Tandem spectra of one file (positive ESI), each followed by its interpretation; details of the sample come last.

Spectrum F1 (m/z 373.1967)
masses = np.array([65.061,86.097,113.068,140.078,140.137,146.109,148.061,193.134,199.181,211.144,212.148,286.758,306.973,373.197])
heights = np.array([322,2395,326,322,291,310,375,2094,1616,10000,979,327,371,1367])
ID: Best ion formula, uncertain: C17H29N2O7+. Estimated probability 0.64. Observed at 1.2 min.

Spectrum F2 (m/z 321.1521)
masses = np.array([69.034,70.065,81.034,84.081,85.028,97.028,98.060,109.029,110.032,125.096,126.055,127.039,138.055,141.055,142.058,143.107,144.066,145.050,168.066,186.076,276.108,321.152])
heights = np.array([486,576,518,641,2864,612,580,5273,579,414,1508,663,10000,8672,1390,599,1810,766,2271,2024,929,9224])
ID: Best ion formula, uncertain: C12H26NaO8+. Another ion of the same compound would help confirm this. Observed at 0.5 min.

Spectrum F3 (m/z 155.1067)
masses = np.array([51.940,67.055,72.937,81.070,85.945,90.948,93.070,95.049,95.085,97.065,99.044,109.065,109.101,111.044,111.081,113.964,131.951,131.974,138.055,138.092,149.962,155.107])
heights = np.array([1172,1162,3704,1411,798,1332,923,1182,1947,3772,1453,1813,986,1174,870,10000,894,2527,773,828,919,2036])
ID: C9H15O2+; most likely C9H14O2 as [M+H]+. No structure assigned. Observed at 0.7 min.

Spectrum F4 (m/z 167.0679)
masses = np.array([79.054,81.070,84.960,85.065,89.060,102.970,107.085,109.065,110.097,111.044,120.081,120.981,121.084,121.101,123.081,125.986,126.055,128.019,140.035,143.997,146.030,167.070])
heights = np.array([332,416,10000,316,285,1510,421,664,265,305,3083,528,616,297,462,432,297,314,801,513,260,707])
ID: Unassigned. Observed at 0.6 min.

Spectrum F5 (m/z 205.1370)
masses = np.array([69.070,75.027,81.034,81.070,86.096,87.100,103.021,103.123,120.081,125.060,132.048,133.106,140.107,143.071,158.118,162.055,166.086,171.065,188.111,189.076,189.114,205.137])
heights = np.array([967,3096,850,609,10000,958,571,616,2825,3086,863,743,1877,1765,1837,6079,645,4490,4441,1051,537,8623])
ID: Best ion formula, uncertain: C9H21N2OS+. The call may need more than this one scan. Observed at 0.5 min.

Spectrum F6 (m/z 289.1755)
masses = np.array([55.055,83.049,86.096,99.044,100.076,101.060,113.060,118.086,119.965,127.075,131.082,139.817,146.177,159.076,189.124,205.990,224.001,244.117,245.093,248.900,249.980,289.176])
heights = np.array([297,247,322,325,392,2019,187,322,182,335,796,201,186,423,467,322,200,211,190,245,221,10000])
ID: C13H25N2O5+; most likely C13H24N2O5 as [M+H]+. No structure assigned. Estimated probability 0.82. Observed at 0.8 min.

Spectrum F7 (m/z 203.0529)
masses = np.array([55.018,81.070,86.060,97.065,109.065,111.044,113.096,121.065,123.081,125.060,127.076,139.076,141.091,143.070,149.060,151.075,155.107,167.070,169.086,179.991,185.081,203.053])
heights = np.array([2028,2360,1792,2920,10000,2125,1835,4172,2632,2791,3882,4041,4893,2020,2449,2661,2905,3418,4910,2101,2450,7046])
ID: No confident match or formula. Observed at 0.8 min.

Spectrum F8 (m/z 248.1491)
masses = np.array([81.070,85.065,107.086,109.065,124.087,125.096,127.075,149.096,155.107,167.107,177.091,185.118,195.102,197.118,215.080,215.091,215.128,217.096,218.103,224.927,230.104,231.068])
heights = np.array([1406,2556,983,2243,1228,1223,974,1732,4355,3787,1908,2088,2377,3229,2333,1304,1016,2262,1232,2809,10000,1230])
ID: Best ion formula, uncertain: C11H22NO5+. Observed at 0.8 min.

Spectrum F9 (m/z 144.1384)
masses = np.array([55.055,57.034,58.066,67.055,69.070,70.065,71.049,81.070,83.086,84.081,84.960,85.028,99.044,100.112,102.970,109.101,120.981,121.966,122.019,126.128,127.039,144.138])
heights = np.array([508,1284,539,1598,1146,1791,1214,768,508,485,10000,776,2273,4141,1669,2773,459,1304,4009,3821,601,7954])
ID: C8H18NO+; most likely C8H17NO as [M+H]+. No structure assigned. Observed at 2.0 min.

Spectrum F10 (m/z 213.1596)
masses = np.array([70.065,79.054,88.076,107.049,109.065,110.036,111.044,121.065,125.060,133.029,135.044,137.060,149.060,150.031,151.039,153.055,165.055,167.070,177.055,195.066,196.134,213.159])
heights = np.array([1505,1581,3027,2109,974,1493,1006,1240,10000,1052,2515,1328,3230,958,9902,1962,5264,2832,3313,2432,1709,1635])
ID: Best ion formula, uncertain: C11H21N2O2+. Some main peaks are unassigned, so the spectrum may be mixed. Observed at 0.9 min.

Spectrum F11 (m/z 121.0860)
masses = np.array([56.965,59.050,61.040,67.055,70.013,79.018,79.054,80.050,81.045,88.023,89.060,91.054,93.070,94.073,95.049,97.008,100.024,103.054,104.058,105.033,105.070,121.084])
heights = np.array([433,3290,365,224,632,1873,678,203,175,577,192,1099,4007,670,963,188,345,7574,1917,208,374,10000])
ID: Best ion formula, uncertain: C5H13O3+. Observed at 0.5 min.

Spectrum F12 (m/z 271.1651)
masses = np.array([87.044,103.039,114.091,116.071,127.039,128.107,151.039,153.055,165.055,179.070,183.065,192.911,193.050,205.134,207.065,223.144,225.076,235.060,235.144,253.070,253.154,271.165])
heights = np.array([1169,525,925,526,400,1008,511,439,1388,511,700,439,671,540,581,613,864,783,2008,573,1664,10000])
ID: C13H23N2O4+; most likely C13H22N2O4 as [M+H]+. No structure assigned. A better scan would help confirm this. Estimated probability 0.72. Observed at 0.9 min.

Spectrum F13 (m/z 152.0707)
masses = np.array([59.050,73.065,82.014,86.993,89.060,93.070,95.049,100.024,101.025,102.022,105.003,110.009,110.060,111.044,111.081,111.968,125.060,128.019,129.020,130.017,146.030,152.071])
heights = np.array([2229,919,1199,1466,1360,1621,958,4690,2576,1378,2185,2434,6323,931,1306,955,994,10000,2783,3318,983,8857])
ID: Ion formula C8H10NO2+; adduct and structure open. Some main peaks are unassigned, so the spectrum may be mixed. Observed at 0.8 min.

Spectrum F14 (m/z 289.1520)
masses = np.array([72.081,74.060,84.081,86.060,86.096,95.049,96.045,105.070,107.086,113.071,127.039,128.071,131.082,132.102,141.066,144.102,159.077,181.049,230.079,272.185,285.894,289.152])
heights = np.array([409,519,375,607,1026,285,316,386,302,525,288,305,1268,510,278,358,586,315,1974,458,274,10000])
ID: Best ion formula, uncertain: C14H22N2NaO3+. A better scan would help confirm this. Estimated probability 0.76. Observed at 0.7 min.
Candidates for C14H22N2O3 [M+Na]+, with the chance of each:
  practolol, CC(=O)Nc1ccc(OCC(O)CNC(C)C)cc1 0.35
  none of these 0.65

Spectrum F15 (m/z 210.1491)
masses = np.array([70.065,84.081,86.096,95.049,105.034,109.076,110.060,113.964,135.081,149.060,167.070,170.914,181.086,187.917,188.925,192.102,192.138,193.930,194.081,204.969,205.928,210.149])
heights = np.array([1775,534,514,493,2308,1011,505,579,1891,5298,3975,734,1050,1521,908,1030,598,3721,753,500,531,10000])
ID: Best ion formula, uncertain: C12H20NO2+. Observed at 0.8 min.

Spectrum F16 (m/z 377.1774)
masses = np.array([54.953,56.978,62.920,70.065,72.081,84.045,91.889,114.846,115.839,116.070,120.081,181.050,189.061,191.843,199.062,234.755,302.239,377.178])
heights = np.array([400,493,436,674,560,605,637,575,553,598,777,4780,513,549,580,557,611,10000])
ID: Low-mass fragments fit 120.081 C8H10N+, 84.045 C4H6NO+, 70.065 C4H8N+. Often a marker: 120.081 (phenylalanine immonium); isomers are possible. Observed at 1.9 min.

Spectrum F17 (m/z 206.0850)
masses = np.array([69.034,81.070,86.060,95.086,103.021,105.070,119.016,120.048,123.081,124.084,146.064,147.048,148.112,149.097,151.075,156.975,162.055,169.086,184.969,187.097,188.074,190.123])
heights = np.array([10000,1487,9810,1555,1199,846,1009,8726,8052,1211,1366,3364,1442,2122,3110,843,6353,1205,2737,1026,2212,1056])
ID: C8H16NO3S+; most likely C8H15NO3S as [M+H]+. No structure assigned. Estimated probability 0.90. Observed at 1.9 min.

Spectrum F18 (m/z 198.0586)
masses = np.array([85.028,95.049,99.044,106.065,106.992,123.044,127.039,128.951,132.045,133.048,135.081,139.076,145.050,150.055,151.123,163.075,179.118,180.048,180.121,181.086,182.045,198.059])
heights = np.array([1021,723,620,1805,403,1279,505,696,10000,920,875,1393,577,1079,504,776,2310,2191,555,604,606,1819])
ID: Candidate ion formulas, none certain: C9H12NO2S+ 0.66. Losses from the precursor: H2O to 180.048, CH4S to 150.055. Low-mass fragments fit 139.076 C8H11O2+, 123.044 C7H7O2+, 106.065 C7H8N+. Observed at 0.8 min.

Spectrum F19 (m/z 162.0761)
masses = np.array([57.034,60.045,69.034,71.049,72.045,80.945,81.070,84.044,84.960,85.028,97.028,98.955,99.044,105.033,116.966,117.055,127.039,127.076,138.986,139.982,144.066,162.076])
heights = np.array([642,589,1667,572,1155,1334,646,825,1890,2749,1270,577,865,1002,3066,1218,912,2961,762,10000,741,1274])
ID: Ion formula C6H12NO4+; adduct and structure open. Some main peaks are unassigned, so the spectrum may be mixed. Observed at 0.7 min.

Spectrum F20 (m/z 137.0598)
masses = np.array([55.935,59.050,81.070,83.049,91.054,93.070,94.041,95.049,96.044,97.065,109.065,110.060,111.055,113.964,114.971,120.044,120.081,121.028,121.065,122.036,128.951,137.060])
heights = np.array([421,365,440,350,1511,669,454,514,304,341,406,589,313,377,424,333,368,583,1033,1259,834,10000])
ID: Losses from the precursor: CO to 109.065, C2H2O to 95.049, CO2 to 93.070, CH2O2 to 91.054. Low-mass fragments fit 121.065 C8H9O+, 93.070 C7H9+, 91.054 C7H7+. Often a marker: 91.054 (benzyl or tropylium); isomers are possible. Observed at 0.6 min.

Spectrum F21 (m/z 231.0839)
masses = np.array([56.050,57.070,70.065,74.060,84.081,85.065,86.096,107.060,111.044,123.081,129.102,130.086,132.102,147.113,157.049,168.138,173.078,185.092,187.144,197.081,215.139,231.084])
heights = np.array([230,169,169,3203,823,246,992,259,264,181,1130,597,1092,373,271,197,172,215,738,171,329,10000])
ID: Low-mass fragments fit 107.060 C6H7N2+, 84.081 C5H10N+, 74.060 C3H8NO+. Often a marker: 84.081 (lysine or pipecolate immonium); isomers are possible. Observed at 0.6 min.

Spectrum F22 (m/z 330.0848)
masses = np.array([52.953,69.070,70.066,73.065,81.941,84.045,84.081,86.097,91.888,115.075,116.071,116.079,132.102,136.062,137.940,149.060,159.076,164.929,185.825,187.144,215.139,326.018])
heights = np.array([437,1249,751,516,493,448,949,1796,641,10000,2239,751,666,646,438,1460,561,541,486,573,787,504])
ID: Candidate ion formulas, none certain: C13H17ClN3O5+ 0.20. Low-mass fragments fit 116.071 C5H10NO2+, 115.075 C6H11O2+, 86.097 C5H12N+. Often a marker: 86.097 (leucine or isoleucine immonium); isomers are possible. Observed at 0.9 min.

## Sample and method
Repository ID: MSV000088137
